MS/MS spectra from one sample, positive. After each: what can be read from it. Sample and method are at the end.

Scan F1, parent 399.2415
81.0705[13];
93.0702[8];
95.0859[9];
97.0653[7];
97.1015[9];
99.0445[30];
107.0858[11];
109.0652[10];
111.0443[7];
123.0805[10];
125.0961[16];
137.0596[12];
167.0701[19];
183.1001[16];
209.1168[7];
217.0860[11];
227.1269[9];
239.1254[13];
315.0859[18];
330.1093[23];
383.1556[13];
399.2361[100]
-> Fragments with one fitting formula: 111.0443 C6H7O2+, 109.0652 C7H9O+, 107.0858 C8H11+, 99.0445 C5H7O2+, 97.1015 C7H13+, 97.0653 C6H9O+, 95.0859 C7H11+, 93.0702 C7H9+, 81.0705 C6H9+. Retention 218 s.

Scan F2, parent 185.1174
79.0548[13] [C6H7+ loss of C4H10O3];
81.0705[12] [C6H9+ loss of C4H8O3];
83.0861[100] [C6H11+ loss of C4H6O3];
84.0894[8];
93.0703[18] [C7H9+ loss of C3H8O3];
95.0860[10] [C7H11+ loss of C3H6O3];
97.0652[7] [C6H9O+ loss of C4H8O2];
97.1016[42] [C7H13+ loss of C3H4O3];
98.1049[5];
107.0858[20] [C8H11+ loss of C2H6O3];
109.1015[29] [C8H13+ loss of C2H4O3];
111.0807[34] [C7H11O+ loss of C3H6O2];
112.0284[4];
121.0648[7] [C8H9O+ loss of C2H8O2];
121.1012[5];
123.1169[17] [C9H15+ loss of CH2O3];
125.0962[23];
129.0910[5] [C7H13O2+ loss of C3H4O];
139.0753[7] [C8H11O2+ loss of C2H6O];
149.1324[6];
157.0859[9] [C8H13O3+ loss of C2H4];
167.1431[5]
-> Tentatively COC(=O)CCCCCCCC(=O)O (C10H18O4, [M+H-H2O]+). (p = 0.55). Retention 220 s.
Chance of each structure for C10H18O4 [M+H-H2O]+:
- COC(=O)CCCCCCCC(=O)O (0.55)
- Sebacic acid, O=C(O)CCCCCCCCC(=O)O (0.06)
- not listed (0.39)

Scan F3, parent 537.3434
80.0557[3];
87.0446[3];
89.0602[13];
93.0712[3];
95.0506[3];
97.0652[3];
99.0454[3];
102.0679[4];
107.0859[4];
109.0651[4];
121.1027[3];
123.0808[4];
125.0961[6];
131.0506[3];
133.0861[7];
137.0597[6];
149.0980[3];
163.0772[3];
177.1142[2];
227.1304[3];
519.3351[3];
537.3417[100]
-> Fragments with one fitting formula: 133.0861 C6H13O3+, 109.0651 C7H9O+, 107.0859 C8H11+, 97.0652 C6H9O+, 89.0602 C4H9O2+, 87.0446 C4H7O2+. Often a marker: 133.0861 (polyethylene glycol unit), 89.0602 (polyethylene glycol unit); isomers are possible. Retention 229 s.

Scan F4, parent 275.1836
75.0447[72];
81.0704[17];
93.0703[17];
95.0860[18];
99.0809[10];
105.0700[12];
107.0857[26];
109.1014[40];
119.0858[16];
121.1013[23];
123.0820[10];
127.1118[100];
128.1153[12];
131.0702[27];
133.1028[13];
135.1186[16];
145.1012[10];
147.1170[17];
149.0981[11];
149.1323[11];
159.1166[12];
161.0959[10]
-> Fragments with one fitting formula: 159.1166 C12H15+, 149.1323 C11H17+, 147.1170 C11H15+, 145.1012 C11H13+, 131.0702 C6H11O3+, 127.1118 C8H15O+, 119.0858 C9H11+, 109.1014 C8H13+, 107.0857 C8H11+, 105.0700 C8H9+, 95.0860 C7H11+, 93.0703 C7H9+, 81.0704 C6H9+, 75.0447 C3H7O2+. Retention 230 s.

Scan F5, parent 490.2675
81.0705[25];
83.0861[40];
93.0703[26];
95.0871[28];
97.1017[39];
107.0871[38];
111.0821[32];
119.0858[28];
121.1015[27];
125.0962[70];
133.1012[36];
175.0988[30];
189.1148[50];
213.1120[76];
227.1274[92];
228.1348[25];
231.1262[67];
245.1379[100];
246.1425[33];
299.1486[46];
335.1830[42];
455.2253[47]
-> Fragments with one fitting formula: 133.1012 C10H13+, 119.0858 C9H11+, 97.1017 C7H13+, 93.0703 C7H9+, 83.0861 C6H11+, 81.0705 C6H9+. Retention 242 s.

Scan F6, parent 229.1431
81.0341[18] [C5H5O+ loss of C7H16O3];
81.0705[28] [C6H9+ loss of C6H12O4];
83.0861[41] [C6H11+ loss of C6H10O4];
93.0704[12] [C7H9+ loss of C5H12O4];
95.0498[13] [C6H7O+ loss of C6H14O3];
95.0860[46] [C7H11+ loss of C5H10O4];
97.1017[15] [C7H13+ loss of C5H8O4];
99.0455[13];
107.0495[14] [C7H7O+ loss of C5H14O3];
109.1015[100] [C8H13+ loss of C4H8O4];
110.1049[15];
111.0809[20] [C7H11O+ loss of C5H10O3];
112.0297[42];
119.0872[15];
133.1013[12] [C10H13+ loss of C2H8O4];
167.0465[28];
173.1173[20] [C9H17O3+ loss of C3H4O];
175.1481[26];
193.1223[31] [C12H17O2+ loss of 2 H2O];
206.9409[50];
211.1327[31] [C12H19O3+ loss of H2O];
229.1468[34]
-> Ion formula probably C12H21O4+. (p = 0.88). Retention 251 s.

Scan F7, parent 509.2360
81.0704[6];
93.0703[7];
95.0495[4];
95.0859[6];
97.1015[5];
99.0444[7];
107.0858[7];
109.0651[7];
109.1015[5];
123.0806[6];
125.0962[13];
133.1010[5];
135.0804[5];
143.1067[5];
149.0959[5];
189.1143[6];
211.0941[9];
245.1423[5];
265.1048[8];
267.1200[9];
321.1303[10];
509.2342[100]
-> Fragments with one fitting formula: 149.0959 C10H13O+, 143.1067 C8H15O2+, 133.1010 C10H13+, 109.1015 C8H13+, 109.0651 C7H9O+, 107.0858 C8H11+, 99.0444 C5H7O2+, 97.1015 C7H13+, 95.0859 C7H11+, 95.0495 C6H7O+, 93.0703 C7H9+, 81.0704 C6H9+. Formula candidates: C24H38NaO10+ (91% of fragment height). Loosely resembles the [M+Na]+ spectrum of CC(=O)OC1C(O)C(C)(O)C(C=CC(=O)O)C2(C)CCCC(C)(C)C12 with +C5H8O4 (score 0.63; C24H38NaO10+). Retention 253 s.

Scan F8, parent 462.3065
81.0705[22] [C6H9+];
83.0497[16] [C5H7O+];
93.0702[18] [C7H9+];
95.0505[16];
95.0860[28] [C7H11+];
99.0444[28] [C5H7O2+];
107.0859[31] [C8H11+];
109.0654[20] [C7H9O+];
109.1013[24] [C8H13+];
119.0856[20] [C9H11+];
121.1012[22];
123.0806[20];
125.0963[54];
137.0978[16];
149.0232[42] [C8H5O3+];
149.0597[100] [C9H9O2+];
149.0961[16] [C10H13O+];
163.1114[15] [C11H15O+];
189.1145[22] [C12H15NO+•];
193.0858[24] [C11H13O3+];
227.1270[40] [C12H19O4+];
429.2482[17]
-> Ion formula probably C23H44NO8+. This ion alone may not settle the call. (p = 0.51). Retention 261 s.

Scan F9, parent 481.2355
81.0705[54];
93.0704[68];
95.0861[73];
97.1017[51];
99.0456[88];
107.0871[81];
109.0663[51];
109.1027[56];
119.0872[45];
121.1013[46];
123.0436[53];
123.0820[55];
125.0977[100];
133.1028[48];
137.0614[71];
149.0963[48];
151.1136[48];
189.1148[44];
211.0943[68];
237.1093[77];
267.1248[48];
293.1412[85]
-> Fragments with one fitting formula: 149.0963 C10H13O+, 97.1017 C7H13+, 95.0861 C7H11+, 93.0704 C7H9+, 81.0705 C6H9+. Retention 263 s.

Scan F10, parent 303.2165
75.0446[100] [C3H7O2+];
76.0480[4];
81.0704[51] [C6H9+];
82.0738[4];
83.0860[5] [C6H11+];
85.1017[46] [C6H13+];
87.0445[6] [C4H7O2+];
95.0859[63] [C7H11+];
96.0892[6];
131.0703[41] [C6H11O3+ loss of C10H20O2];
137.0597[4] [C8H9O2+ loss of C8H22O3];
137.1323[14] [C10H17+ loss of C6H14O5];
155.1429[85] [C10H19O+ loss of C6H12O4];
156.1463[11];
229.1796[7] [C13H25O3+ loss of C3H6O2];
240.2318[14];
241.2352[78];
242.2379[14];
303.2169[20] [C16H31O5+ (precursor)]
-> Ion formula probably C16H31O5+. (p = 0.63). Retention 266 s.

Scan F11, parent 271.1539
81.0704[42] [C6H9+ loss of C8H14O5];
83.0860[40] [C6H11+ loss of C8H12O5];
91.0546[30] [C7H7+ loss of C7H16O5];
93.0703[40] [C7H9+ loss of C7H14O5];
95.0859[39] [C7H11+ loss of C7H12O5];
99.0080[28] [C4H3O3+ loss of C10H20O2];
99.0807[27] [C6H11O+ loss of C8H12O4];
105.0714[20];
107.0858[27] [C8H11+ loss of C6H12O5];
109.1014[35] [C8H13+ loss of C6H10O5];
111.0819[21];
119.0856[27] [C9H11+ loss of C5H12O5];
125.0977[20];
133.1011[100] [C10H13+ loss of C4H10O5];
151.1116[57] [C10H15O+ loss of C4H8O4];
161.0959[77] [C11H13O+ loss of C3H10O4];
179.1063[49] [C11H15O2+ loss of C3H8O3];
189.0907[52] [C12H13O2+ loss of C2H10O3];
207.1013[24] [C12H15O3+ loss of C2H8O2];
225.1117[54] [C12H17O4+ loss of C2H6O];
237.1843[27];
240.2318[44]
-> Tentatively the lipid FA 12:3;O3 ethyl ester (C14H22O5, [M+H]+). (p = 0.51). Retention 267 s.

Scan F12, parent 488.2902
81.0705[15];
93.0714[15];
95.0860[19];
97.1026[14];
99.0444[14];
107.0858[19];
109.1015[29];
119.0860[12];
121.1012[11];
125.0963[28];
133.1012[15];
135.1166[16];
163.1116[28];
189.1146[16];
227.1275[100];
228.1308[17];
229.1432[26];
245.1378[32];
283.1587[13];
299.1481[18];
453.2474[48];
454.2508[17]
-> Fragments with one fitting formula: 163.1116 C11H15O+, 135.1166 C10H15+, 133.1012 C10H13+, 119.0860 C9H11+, 109.1015 C8H13+, 107.0858 C8H11+, 99.0444 C5H7O2+, 95.0860 C7H11+, 81.0705 C6H9+. Retention 270 s.

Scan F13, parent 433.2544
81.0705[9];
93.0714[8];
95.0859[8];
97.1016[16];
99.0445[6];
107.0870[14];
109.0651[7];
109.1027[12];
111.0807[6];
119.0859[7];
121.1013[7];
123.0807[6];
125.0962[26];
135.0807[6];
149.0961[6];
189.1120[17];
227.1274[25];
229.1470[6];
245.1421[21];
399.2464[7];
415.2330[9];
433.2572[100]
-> Fragments with one fitting formula: 149.0961 C10H13O+, 119.0859 C9H11+, 111.0807 C7H11O+, 109.0651 C7H9O+, 99.0445 C5H7O2+, 97.1016 C7H13+, 95.0859 C7H11+, 81.0705 C6H9+. Retention 270 s.

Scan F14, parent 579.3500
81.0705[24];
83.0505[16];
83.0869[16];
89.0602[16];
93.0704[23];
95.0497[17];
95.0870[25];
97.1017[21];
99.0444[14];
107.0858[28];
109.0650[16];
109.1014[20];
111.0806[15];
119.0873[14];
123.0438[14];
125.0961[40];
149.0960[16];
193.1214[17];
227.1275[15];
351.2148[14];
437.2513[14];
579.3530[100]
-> Fragments with one fitting formula: 149.0960 C10H13O+, 123.0438 C7H7O2+, 111.0806 C7H11O+, 109.1014 C8H13+, 109.0650 C7H9O+, 107.0858 C8H11+, 99.0444 C5H7O2+, 97.1017 C7H13+, 95.0497 C6H7O+, 93.0704 C7H9+, 89.0602 C4H9O2+, 81.0705 C6H9+. Often a marker: 89.0602 (polyethylene glycol unit); isomers are possible. Retention 275 s.

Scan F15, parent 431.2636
81.0704[8] [C6H9+];
83.0496[11] [C5H7O+];
95.0859[10] [C7H11+];
101.0600[21] [C5H9O2+];
107.0858[5] [C8H11+];
109.1014[6] [C8H13+];
111.0443[33] [C6H7O2+];
119.0857[6] [C9H11+];
123.0805[4];
129.0546[24] [C6H9O3+];
133.0648[100] [C9H9O+];
134.0681[12];
147.0650[10] [C6H11O4+];
151.0752[4] [C9H11O2+];
155.1429[7] [C10H19O+];
203.0911[34] [C9H15O5+];
229.1444[5] [C12H21O4+];
229.1796[13] [C13H25O3+]
-> Ion C22H39O8+, likely [M+H]+ of C22H38O8; structure open. (p = 0.78). Retention 290 s.

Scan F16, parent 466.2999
75.0446[26] [C3H7O2+];
81.0704[40] [C6H9+];
85.1016[24] [C6H13+];
93.0703[27] [C7H9+];
95.0859[62] [C7H11+];
99.0444[24] [C5H7O2+];
101.0600[42] [C5H9O2+];
107.0859[26] [C8H11+];
109.1014[27] [C8H13+];
111.0443[70] [C6H7O2+];
123.0805[27];
125.0959[22];
129.0547[37] [C6H9O3+];
131.0703[31] [C6H11O3+];
155.1428[61] [C10H19O+];
203.0938[71] [C12H13NO2+•];
229.1793[95] [C13H25O3+];
259.1171[51];
303.2163[100] [C16H31O5+ loss of C6H13NO4];
304.2193[25];
357.2284[24] [C19H33O6+ loss of C3H11NO3];
431.2625[45] [C22H39O8+ loss of H2O + NH3]
-> Ion formula probably C22H44NO9+. (p = 0.90). Retention 291 s.

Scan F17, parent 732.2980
89.0602[12] [C4H9O2+];
117.0337[5] [C8H5O+];
125.0961[4];
133.0860[7] [C6H13O3+];
137.0596[12] [C8H9O2+];
145.0283[31] [C9H5O2+];
177.0545[100] [C10H9O3+];
178.0579[11];
203.1068[4] [C13H15O2+];
227.1273[5] [C12H19O4+]
-> Tentatively COc1cc(C=CC(=O)OCC(Cc2ccc(O)c(OC)c2)C(COC(=O)C=Cc2ccc(O)c(OC)c2)Cc2ccc(O)c(OC)c2)ccc1O (C40H42O12, [M+NH4]+). Class: Dibenzylbutane lignans. (p = 0.61). Retention 296 s.
Chance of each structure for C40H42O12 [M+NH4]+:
- COc1cc(C=CC(=O)OCC(Cc2ccc(O)c(OC)c2)C(COC(=O)C=Cc2ccc(O)c(OC)c2)Cc2ccc(O)c(OC)c2)ccc1O (0.61)
- COc1ccc(C=CC(=O)OCC(Cc2ccc(O)c(OC)c2)C(COC(=O)C=Cc2ccc(O)c(OC)c2)Cc2ccc(O)c(OC)c2)cc1O (0.07)
- not listed (0.32)

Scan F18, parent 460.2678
81.0704[22] [C6H9+];
93.0703[19] [C7H9+];
95.0495[15] [C6H7O+];
95.0860[25] [C7H11+];
97.0652[14] [C6H9O+];
99.0443[16] [C5H7O2+];
99.0808[12] [C6H11O+];
107.0858[33] [C8H11+];
109.0651[14] [C7H9O+];
109.1015[23] [C8H13+];
119.0857[100] [C9H11+];
121.1015[16];
123.0806[14];
125.0962[31];
133.1012[16] [C10H13+];
135.0804[31];
145.1015[12] [C11H13+];
149.0962[12] [C10H13O+];
153.0907[13] [C9H13O2+];
163.1118[13] [C11H15O+];
167.1065[13] [C10H15O2+];
227.1273[14] [C12H19O4+]
-> Ion formula probably C26H38NO6+. This scan alone may not settle the call. (p = 0.72). Retention 297 s.

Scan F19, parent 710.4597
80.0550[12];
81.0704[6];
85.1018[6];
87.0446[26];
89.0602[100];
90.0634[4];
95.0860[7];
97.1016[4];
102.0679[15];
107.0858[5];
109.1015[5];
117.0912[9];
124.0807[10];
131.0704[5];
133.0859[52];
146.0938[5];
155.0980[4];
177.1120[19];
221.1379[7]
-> Formula candidates: C35H69NO11P+ (87% of fragment height). Top candidate: [M+H]+ of C35H68NO11P. If C35H69NO11P+: fragment formulas: 221.1379 C10H21O5+, 177.1120 C8H17O4+, 133.0859 C6H13O3+, 131.0704 C6H11O3+, 117.0912 C6H13O2+, 109.1015 C8H13+, 107.0858 C8H11+, 97.1016 C7H13+, 95.0860 C7H11+, 89.0602 C4H9O2+, 87.0446 C4H7O2+, 85.1018 C6H13+, 81.0704 C6H9+. Retention 325 s.

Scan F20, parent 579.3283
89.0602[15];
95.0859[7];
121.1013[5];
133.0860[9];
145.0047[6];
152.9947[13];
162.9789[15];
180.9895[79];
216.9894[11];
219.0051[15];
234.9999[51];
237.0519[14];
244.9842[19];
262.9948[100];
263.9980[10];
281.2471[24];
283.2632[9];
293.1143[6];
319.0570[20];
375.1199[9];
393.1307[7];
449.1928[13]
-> Fragments with one fitting formula: 133.0860 C6H13O3+, 95.0859 C7H11+, 89.0602 C4H9O2+. Retention 343 s.

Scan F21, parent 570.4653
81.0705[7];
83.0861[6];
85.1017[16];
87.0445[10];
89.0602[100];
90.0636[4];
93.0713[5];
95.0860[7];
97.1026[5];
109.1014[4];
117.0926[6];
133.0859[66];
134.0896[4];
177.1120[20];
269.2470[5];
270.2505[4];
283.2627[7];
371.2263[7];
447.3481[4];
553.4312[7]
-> Fragments with one fitting formula: 133.0859 C6H13O3+, 95.0860 C7H11+, 89.0602 C4H9O2+, 87.0445 C4H7O2+, 85.1017 C6H13+, 83.0861 C6H11+, 81.0705 C6H9+. Often a marker: 133.0859 (polyethylene glycol unit), 89.0602 (polyethylene glycol unit); isomers are possible. Retention 344 s.

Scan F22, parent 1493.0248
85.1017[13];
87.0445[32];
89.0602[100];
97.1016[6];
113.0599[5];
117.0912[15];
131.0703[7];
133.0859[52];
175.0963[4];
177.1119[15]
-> Fragments with one fitting formula: 133.0859 C6H13O3+, 131.0703 C6H11O3+, 117.0912 C6H13O2+, 97.1016 C7H13+, 89.0602 C4H9O2+, 87.0445 C4H7O2+, 85.1017 C6H13+. Often a marker: 133.0859 (polyethylene glycol unit), 89.0602 (polyethylene glycol unit); isomers are possible. Retention 350 s.

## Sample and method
Sample origin: Homo sapiens
Mass spectrometer: Q Exactive
Preparation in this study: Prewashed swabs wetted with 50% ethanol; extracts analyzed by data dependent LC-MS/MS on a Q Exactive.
Run details: material: skin and surface swab; extract: 50% ethanol swab
Dataset: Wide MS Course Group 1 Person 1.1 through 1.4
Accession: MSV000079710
